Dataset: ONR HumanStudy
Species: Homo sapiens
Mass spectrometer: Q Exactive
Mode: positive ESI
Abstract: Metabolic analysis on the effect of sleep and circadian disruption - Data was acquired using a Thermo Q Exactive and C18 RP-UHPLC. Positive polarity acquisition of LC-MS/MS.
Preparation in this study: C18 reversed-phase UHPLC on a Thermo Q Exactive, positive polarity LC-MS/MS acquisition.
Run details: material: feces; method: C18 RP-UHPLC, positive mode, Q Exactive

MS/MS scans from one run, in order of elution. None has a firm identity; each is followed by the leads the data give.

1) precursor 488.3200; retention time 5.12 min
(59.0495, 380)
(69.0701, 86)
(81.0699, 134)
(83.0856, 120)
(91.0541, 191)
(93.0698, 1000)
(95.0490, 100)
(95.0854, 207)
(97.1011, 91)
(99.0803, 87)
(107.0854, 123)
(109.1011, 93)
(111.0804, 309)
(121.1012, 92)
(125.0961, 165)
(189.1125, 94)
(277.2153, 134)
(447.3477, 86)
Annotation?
Tentative composition C25H46NO8+. Another ion of the same compound would help confirm this.
Peak assignments: 59.0495 C3H7O+ | 69.0701 C5H9+ | 81.0699 C6H9+ | 83.0856 C6H11+ | 91.0541 C7H7+ | 93.0698 C7H9+ | 95.0490 C6H7O+ | 95.0854 C7H11+ | 97.1011 C7H13+ | 99.0803 C6H11O+ | 107.0854 C8H11+ | 109.1011 C8H13+ | 111.0804 C7H11O+ | 121.1012 C9H13+ | 189.1125 C9H17O4+ | 277.2153 C18H29O2+

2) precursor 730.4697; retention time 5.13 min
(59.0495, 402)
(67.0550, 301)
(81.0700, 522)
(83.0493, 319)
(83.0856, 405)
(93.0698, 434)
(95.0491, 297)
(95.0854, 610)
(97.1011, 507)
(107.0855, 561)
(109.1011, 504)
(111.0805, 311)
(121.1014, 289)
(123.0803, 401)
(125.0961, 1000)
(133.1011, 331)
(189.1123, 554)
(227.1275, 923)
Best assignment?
Small ions: 133.1011 C10H13+, 121.1014 C9H13+, 109.1011 C8H13+, 107.0855 C8H11+, 97.1011 C7H13+, 95.0854 C7H11+, 93.0698 C7H9+, 83.0856 C6H11+, 81.0700 C6H9+, 67.0550 C5H7+, 59.0495 C3H7O+. Tentative formulas, best first: C38H68NO12+, score 0.10.

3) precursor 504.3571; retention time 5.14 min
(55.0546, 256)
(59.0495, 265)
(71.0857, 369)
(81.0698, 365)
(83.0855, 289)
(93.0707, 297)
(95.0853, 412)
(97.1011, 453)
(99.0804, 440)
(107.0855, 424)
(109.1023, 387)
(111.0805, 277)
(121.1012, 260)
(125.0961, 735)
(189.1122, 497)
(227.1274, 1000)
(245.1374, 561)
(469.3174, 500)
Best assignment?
Tentative composition C26H50NO8+.
Peak assignments: 55.0546 C4H7+ | 59.0495 C3H7O+ | 71.0857 C5H11+ | 81.0698 C6H9+ | 83.0855 C6H11+ | 93.0707 C7H9+ | 95.0853 C7H11+ | 97.1011 C7H13+ | 99.0804 C6H11O+ | 107.0855 C8H11+ | 109.1023 C8H13+ | 111.0805 C7H11O+ | 121.1012 C9H13+ | 189.1122 C9H17O4+ | 227.1274 C12H19O4+ | 245.1374 C12H21O5+ | 469.3174 C26H45O7+ (H2O + NH3 lost)

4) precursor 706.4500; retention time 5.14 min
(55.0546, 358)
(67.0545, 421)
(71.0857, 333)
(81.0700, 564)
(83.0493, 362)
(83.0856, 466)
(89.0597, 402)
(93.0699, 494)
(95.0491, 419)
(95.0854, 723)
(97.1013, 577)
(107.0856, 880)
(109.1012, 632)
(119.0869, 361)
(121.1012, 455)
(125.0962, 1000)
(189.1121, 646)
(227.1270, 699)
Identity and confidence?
Small ions: 121.1012 C9H13+, 109.1012 C8H13+, 107.0856 C8H11+, 97.1013 C7H13+, 95.0854 C7H11+, 93.0699 C7H9+, 89.0597 C4H9O2+, 83.0856 C6H11+, 81.0700 C6H9+, 71.0857 C5H11+, 67.0545 C5H7+, 55.0546 C4H7+. Commonly read as 89.0597 (polyethylene glycol unit), though other structures fit. Tentative formulas, best first: C39H64NO10+, score 0.14.

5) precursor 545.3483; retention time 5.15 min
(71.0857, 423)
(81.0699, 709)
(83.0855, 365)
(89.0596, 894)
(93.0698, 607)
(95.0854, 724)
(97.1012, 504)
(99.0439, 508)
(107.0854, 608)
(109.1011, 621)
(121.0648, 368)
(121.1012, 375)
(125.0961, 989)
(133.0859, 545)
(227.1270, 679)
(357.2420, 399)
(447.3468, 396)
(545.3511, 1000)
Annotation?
Small ions: 121.1012 C9H13+, 109.1011 C8H13+, 107.0854 C8H11+, 97.1012 C7H13+, 95.0854 C7H11+, 93.0698 C7H9+, 89.0596 C4H9O2+, 83.0855 C6H11+, 81.0699 C6H9+, 71.0857 C5H11+. Commonly read as 89.0596 (polyethylene glycol unit), though other structures fit. Tentative formulas, best first: C32H49O7+, score 0.36. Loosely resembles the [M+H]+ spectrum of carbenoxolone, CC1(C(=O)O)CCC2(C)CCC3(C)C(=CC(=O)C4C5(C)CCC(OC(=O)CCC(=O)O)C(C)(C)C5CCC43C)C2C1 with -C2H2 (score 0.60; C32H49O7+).

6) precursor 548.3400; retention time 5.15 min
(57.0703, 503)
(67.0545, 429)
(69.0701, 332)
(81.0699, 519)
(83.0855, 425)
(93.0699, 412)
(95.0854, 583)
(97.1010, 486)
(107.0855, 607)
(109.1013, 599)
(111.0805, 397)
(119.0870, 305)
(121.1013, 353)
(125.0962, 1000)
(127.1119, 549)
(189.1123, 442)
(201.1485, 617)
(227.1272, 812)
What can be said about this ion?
Tentative composition C27H50NO10+.
Peak assignments: 57.0703 C4H9+ | 67.0545 C5H7+ | 69.0701 C5H9+ | 81.0699 C6H9+ | 83.0855 C6H11+ | 93.0699 C7H9+ | 95.0854 C7H11+ | 97.1010 C7H13+ | 107.0855 C8H11+ | 109.1013 C8H13+ | 111.0805 C7H11O+ | 121.1013 C9H13+ | 127.1119 C8H15O+ | 189.1123 C9H17O4+ | 201.1485 C11H21O3+ | 227.1272 C12H19O4+

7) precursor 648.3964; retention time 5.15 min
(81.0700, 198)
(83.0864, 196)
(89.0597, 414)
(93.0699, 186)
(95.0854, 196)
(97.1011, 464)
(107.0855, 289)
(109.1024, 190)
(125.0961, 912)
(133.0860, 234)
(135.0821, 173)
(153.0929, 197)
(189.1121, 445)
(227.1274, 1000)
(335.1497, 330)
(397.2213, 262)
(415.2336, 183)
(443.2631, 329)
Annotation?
Likely formula C32H54O12 ([M+NH4]+, ion C32H58NO12+). A better scan would help confirm this.
Peak assignments: 81.0700 C6H9+ | 83.0864 C6H11+ | 89.0597 C4H9O2+ | 93.0699 C7H9+ | 95.0854 C7H11+ | 97.1011 C7H13+ | 107.0855 C8H11+ | 109.1024 C8H13+ | 133.0860 C6H13O3+ | 189.1121 C9H17O4+ | 227.1274 C12H19O4+ | 335.1497 C18H23O6+ | 397.2213 C21H33O7+ | 415.2336 C21H35O8+ | 443.2631 C23H39O8+

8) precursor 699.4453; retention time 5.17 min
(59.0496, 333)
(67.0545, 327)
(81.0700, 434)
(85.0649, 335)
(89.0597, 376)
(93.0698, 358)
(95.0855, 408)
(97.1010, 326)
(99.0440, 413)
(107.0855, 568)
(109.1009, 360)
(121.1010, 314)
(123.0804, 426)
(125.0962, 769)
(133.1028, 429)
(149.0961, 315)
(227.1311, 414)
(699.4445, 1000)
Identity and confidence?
Small ions: 121.1010 C9H13+, 109.1009 C8H13+, 107.0855 C8H11+, 97.1010 C7H13+, 95.0855 C7H11+, 93.0698 C7H9+, 89.0597 C4H9O2+, 81.0700 C6H9+, 67.0545 C5H7+, 59.0496 C3H7O+. Commonly read as 89.0597 (polyethylene glycol unit), though other structures fit. Tentative formulas, best first: C43H57F2N4O2+, score 0.15.

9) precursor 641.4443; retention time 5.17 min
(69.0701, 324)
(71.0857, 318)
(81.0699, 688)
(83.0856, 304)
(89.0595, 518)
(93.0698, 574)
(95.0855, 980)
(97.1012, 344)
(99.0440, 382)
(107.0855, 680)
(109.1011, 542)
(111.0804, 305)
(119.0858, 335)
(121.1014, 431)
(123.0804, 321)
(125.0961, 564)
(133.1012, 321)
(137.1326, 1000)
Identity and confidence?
Small ions: 137.1326 C10H17+, 133.1012 C10H13+, 121.1014 C9H13+, 119.0858 C9H11+, 109.1011 C8H13+, 107.0855 C8H11+, 97.1012 C7H13+, 95.0855 C7H11+, 93.0698 C7H9+, 89.0595 C4H9O2+, 83.0856 C6H11+, 81.0699 C6H9+, 71.0857 C5H11+, 69.0701 C5H9+. Commonly read as 89.0595 (polyethylene glycol unit), though other structures fit. Tentative formulas, best first: C32H65O12+, score 0.20.

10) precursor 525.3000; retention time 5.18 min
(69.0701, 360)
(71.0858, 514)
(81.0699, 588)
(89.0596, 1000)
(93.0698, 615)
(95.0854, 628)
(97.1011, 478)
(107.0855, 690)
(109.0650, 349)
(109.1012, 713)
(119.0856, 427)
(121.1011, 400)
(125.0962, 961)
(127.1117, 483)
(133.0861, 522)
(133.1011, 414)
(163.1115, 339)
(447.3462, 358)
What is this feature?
Small ions: 133.1011 C10H13+, 121.1011 C9H13+, 119.0856 C9H11+, 109.1012 C8H13+, 107.0855 C8H11+, 97.1011 C7H13+, 95.0854 C7H11+, 93.0698 C7H9+, 89.0596 C4H9O2+, 81.0699 C6H9+, 71.0858 C5H11+, 69.0701 C5H9+. Commonly read as 89.0596 (polyethylene glycol unit), though other structures fit.

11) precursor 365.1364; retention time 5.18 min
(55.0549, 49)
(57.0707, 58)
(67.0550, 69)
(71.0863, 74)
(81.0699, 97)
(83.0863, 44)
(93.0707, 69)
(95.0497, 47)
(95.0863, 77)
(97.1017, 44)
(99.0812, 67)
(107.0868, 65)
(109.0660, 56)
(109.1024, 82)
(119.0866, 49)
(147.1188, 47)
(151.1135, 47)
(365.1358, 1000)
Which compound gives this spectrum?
Tentative composition C20H22NaO5+. A better scan would help confirm this.
Peak assignments: 55.0549 C4H7+ | 57.0707 C4H9+ | 67.0550 C5H7+ | 71.0863 C5H11+ | 81.0699 C6H9+ | 83.0863 C6H11+ | 93.0707 C7H9+ | 95.0497 C6H7O+ | 95.0863 C7H11+ | 97.1017 C7H13+ | 99.0812 C6H11O+ | 107.0868 C8H11+ | 109.0660 C7H9O+ | 109.1024 C8H13+ | 119.0866 C9H11+ | 365.1358 C20H22NaO5+ (precursor)

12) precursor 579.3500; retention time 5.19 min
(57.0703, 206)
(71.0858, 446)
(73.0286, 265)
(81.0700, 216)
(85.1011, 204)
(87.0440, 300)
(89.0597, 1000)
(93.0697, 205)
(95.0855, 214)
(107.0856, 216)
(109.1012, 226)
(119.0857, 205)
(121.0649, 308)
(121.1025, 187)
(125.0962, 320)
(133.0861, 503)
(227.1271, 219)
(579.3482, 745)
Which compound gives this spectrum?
Small ions: 121.1025 C9H13+, 119.0857 C9H11+, 109.1012 C8H13+, 107.0856 C8H11+, 95.0855 C7H11+, 93.0697 C7H9+, 89.0597 C4H9O2+, 87.0440 C4H7O2+, 85.1011 C6H13+, 81.0700 C6H9+, 73.0286 C3H5O2+, 71.0858 C5H11+, 57.0703 C4H9+. Commonly read as 89.0597 (polyethylene glycol unit), though other structures fit. Tentative formulas, best first: C32H51O9+, score 0.14.

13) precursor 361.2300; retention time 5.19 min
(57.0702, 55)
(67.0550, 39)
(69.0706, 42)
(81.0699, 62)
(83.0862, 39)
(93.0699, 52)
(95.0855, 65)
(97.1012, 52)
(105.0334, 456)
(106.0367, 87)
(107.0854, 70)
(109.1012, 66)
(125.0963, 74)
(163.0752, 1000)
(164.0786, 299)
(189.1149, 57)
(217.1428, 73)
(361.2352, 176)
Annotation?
Small ions: 109.1012 C8H13+, 107.0854 C8H11+, 97.1012 C7H13+, 95.0855 C7H11+, 93.0699 C7H9+, 81.0699 C6H9+, 57.0702 C4H9+.

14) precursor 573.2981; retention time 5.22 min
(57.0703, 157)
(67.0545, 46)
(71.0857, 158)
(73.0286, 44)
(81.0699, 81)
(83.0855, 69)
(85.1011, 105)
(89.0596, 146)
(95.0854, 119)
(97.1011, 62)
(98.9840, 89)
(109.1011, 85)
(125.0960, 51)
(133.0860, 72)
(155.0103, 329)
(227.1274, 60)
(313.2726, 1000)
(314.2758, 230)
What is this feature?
Likely the lipid LPI 16:0 (C25H49O12P, [M+H]+).
Peak assignments: 57.0703 C4H9+ | 67.0545 C5H7+ | 71.0857 C5H11+ | 73.0286 C3H5O2+ | 81.0699 C6H9+ | 83.0855 C6H11+ | 85.1011 C6H13+ | 89.0596 C4H9O2+ | 95.0854 C7H11+ | 97.1011 C7H13+ | 98.9840 H4O4P+ | 109.1011 C8H13+ | 133.0860 C6H13O3+ | 155.0103 C3H8O5P+ | 227.1274 C12H19O4+ | 313.2726 C19H37O3+

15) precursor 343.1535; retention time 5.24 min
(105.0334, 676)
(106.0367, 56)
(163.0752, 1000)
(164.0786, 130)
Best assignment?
[M+H]+ of C20H22O5; best candidate, uncertain: Di(propylene glycol) dibenzoate, CC(COCC(C)OC(=O)c1ccccc1)OC(=O)c1ccccc1. Class: Benzene and substituted derivatives.
Peak assignments: 105.0334 C7H5O+ | 163.0752 C10H11O2+
Possible structures for C20H22O5 [M+H]+ (probability): 0.61 Di(propylene glycol) dibenzoate, CC(COCC(C)OC(=O)c1ccccc1)OC(=O)c1ccccc1 | 0.11 2-(2-benzoyloxypropoxy)propyl benzoate, CC(COC(=O)c1ccccc1)OCC(C)OC(=O)c1ccccc1 | 0.10 3-(3-benzoyloxypropoxy)propyl benzoate, O=C(OCCCOCCCOC(=O)c1ccccc1)c1ccccc1 | 0.09 2-(1-benzoyloxypropan-2-yloxy)propyl benzoate, CC(COC(=O)c1ccccc1)OC(C)COC(=O)c1ccccc1 | 0.09 not listed

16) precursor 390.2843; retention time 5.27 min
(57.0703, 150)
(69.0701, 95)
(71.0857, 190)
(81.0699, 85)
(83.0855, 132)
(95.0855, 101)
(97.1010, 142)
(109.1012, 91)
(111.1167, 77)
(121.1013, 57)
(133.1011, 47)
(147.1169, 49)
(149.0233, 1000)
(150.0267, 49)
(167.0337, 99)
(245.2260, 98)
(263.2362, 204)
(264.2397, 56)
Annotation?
Likely formula C20H36O6 ([M+NH4]+, ion C20H40NO6+). A better scan would help confirm this.
Peak assignments: 57.0703 C4H9+ | 69.0701 C5H9+ | 71.0857 C5H11+ | 81.0699 C6H9+ | 83.0855 C6H11+ | 95.0855 C7H11+ | 97.1010 C7H13+ | 109.1012 C8H13+ | 111.1167 C8H15+ | 121.1013 C9H13+ | 133.1011 C10H13+ | 147.1169 C11H15+ | 149.0233 C8H5O3+ | 167.0337 C8H7O4+ | 245.2260 C18H29+ | 263.2362 C18H31O+

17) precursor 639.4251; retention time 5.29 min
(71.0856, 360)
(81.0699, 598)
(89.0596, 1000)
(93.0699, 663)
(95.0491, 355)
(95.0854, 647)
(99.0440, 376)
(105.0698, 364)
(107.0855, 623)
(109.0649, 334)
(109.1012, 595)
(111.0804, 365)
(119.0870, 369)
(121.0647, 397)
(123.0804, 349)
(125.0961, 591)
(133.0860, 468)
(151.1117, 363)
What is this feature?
Small ions: 109.1012 C8H13+, 107.0855 C8H11+, 105.0698 C8H9+, 95.0854 C7H11+, 93.0699 C7H9+, 89.0596 C4H9O2+, 81.0699 C6H9+, 71.0856 C5H11+. Commonly read as 89.0596 (polyethylene glycol unit), though other structures fit.

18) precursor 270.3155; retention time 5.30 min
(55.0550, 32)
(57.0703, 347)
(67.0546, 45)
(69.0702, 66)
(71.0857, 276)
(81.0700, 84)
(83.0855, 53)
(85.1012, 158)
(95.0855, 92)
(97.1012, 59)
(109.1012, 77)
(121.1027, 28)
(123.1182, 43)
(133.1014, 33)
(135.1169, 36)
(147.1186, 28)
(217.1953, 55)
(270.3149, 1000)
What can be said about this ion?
Tentative composition C18H40N+. A better scan would help confirm this.
Peak assignments: 55.0550 C4H7+ | 57.0703 C4H9+ | 69.0702 C5H9+ | 71.0857 C5H11+ | 83.0855 C6H11+ | 85.1012 C6H13+ | 97.1012 C7H13+ | 270.3149 C18H40N+ (precursor)

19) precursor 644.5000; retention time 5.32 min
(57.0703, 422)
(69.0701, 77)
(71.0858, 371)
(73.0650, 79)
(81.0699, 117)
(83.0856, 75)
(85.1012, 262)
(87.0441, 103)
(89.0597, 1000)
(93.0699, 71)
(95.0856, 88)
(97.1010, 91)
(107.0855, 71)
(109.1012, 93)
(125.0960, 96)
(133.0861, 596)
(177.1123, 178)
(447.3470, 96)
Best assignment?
Small ions: 109.1012 C8H13+, 107.0855 C8H11+, 97.1010 C7H13+, 95.0856 C7H11+, 93.0699 C7H9+, 89.0597 C4H9O2+, 87.0441 C4H7O2+, 85.1012 C6H13+, 83.0856 C6H11+, 81.0699 C6H9+, 71.0858 C5H11+, 69.0701 C5H9+, 57.0703 C4H9+. Commonly read as 89.0597 (polyethylene glycol unit), though other structures fit.

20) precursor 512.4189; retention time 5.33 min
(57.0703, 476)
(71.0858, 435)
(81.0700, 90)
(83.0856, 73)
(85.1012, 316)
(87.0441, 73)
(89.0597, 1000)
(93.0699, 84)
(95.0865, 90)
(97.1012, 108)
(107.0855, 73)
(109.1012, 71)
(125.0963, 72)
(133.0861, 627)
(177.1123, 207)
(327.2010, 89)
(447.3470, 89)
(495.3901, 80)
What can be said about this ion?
Tentatively Dodecylheptaglycol, CCCCCCCCCCCCOCCOCCOCCOCCOCCOCCOCCO or a related isomer (C26H54O8, [M+NH4]+). Class: Organooxygen compounds.
Peak assignments: 57.0703 C4H9+ | 71.0858 C5H11+ | 81.0700 C6H9+ | 83.0856 C6H11+ | 85.1012 C6H13+ | 87.0441 C4H7O2+ | 89.0597 C4H9O2+ | 93.0699 C7H9+ | 95.0865 C7H11+ | 97.1012 C7H13+ | 107.0855 C8H11+ | 109.1012 C8H13+ | 133.0861 C6H13O3+ | 177.1123 C8H17O4+ | 327.2010 C14H31O8+ | 495.3901 C26H55O8+ (NH3 lost)
Possible structures for C26H54O8 [M+NH4]+ (probability): 0.52 Dodecylheptaglycol, CCCCCCCCCCCCOCCOCCOCCOCCOCCOCCOCCO | 0.48 not listed

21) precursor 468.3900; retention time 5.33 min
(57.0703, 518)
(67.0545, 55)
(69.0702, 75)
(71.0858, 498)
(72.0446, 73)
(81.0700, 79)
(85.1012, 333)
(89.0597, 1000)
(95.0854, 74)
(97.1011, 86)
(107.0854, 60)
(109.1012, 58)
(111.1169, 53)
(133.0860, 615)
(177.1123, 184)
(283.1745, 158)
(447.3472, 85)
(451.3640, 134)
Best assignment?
Tentatively Hexaethylene glycol monododecyl ether, CCCCCCCCCCCCOCCOCCOCCOCCOCCOCCO or a related isomer (C24H50O7, [M+NH4]+). Class: Organooxygen compounds.
Peak assignments: 57.0703 C4H9+ | 67.0545 C5H7+ | 69.0702 C5H9+ | 71.0858 C5H11+ | 81.0700 C6H9+ | 85.1012 C6H13+ | 95.0854 C7H11+ | 97.1011 C7H13+ | 107.0854 C8H11+ | 109.1012 C8H13+ | 111.1169 C8H15+ | 283.1745 C12H27O7+ | 451.3640 C24H51O7+ (NH3 lost)
Possible structures for C24H50O7 [M+NH4]+ (probability): 0.55 Hexaethylene glycol monododecyl ether, CCCCCCCCCCCCOCCOCCOCCOCCOCCOCCO | 0.45 not listed

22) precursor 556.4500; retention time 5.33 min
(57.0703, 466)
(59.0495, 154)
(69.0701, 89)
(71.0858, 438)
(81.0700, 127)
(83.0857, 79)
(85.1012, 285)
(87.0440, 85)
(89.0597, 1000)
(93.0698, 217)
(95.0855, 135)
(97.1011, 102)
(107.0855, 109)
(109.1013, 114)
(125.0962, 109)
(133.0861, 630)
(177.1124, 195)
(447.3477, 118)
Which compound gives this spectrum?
Small ions: 109.1013 C8H13+, 107.0855 C8H11+, 97.1011 C7H13+, 95.0855 C7H11+, 93.0698 C7H9+, 89.0597 C4H9O2+, 87.0440 C4H7O2+, 85.1012 C6H13+, 83.0857 C6H11+, 81.0700 C6H9+, 71.0858 C5H11+, 69.0701 C5H9+, 59.0495 C3H7O+, 57.0703 C4H9+. Commonly read as 89.0597 (polyethylene glycol unit), though other structures fit.

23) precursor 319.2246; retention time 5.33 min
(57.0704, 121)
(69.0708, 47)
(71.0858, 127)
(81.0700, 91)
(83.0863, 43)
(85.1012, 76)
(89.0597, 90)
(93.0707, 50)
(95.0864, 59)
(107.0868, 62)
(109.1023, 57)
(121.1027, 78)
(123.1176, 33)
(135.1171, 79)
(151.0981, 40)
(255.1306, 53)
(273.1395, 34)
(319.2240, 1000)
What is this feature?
Likely formula C18H32O3 ([M+Na]+, ion C18H32NaO3+).
Peak assignments: 57.0704 C4H9+ | 69.0708 C5H9+ | 71.0858 C5H11+ | 81.0700 C6H9+ | 83.0863 C6H11+ | 85.1012 C6H13+ | 93.0707 C7H9+ | 95.0864 C7H11+ | 107.0868 C8H11+ | 109.1023 C8H13+ | 123.1176 C9H15+ | 135.1171 C10H15+ | 319.2240 C18H32NaO3+ (precursor)

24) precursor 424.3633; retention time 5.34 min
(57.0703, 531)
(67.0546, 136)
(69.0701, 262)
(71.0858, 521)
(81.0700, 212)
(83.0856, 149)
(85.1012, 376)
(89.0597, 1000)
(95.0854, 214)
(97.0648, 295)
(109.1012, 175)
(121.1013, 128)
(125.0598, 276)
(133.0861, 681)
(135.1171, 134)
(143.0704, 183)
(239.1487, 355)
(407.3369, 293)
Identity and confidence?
Tentatively Laureth-5, CCCCCCCCCCCCOCCOCCOCCOCCOCCO or a related isomer (C22H46O6, [M+NH4]+).
Peak assignments: 57.0703 C4H9+ | 67.0546 C5H7+ | 69.0701 C5H9+ | 71.0858 C5H11+ | 81.0700 C6H9+ | 83.0856 C6H11+ | 85.1012 C6H13+ | 95.0854 C7H11+ | 97.0648 C6H9O+ | 109.1012 C8H13+ | 121.1013 C9H13+ | 125.0598 C7H9O2+ | 135.1171 C10H15+ | 143.0704 C7H11O3+ | 239.1487 C10H23O6+ | 407.3369 C22H47O6+ (NH3 lost)
Possible structures for C22H46O6 [M+NH4]+ (probability): 0.53 Laureth-5, CCCCCCCCCCCCOCCOCCOCCOCCOCCO | 0.47 not listed

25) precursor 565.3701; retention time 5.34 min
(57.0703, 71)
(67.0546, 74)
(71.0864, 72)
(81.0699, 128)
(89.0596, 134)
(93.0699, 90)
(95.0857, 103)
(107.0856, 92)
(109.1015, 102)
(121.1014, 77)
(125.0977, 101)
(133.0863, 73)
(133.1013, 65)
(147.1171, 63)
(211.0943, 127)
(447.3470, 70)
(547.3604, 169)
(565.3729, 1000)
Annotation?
Likely formula C30H54O8 ([M+Na]+, ion C30H54NaO8+). Another ion of the same compound would help confirm this.
Peak assignments: 57.0703 C4H9+ | 67.0546 C5H7+ | 71.0864 C5H11+ | 81.0699 C6H9+ | 93.0699 C7H9+ | 95.0857 C7H11+ | 107.0856 C8H11+ | 109.1015 C8H13+ | 121.1014 C9H13+ | 133.1013 C10H13+ | 147.1171 C11H15+ | 211.0943 C9H16NaO4+ | 547.3604 C30H52NaO7+ (H2O lost) | 565.3729 C30H54NaO8+ (precursor)
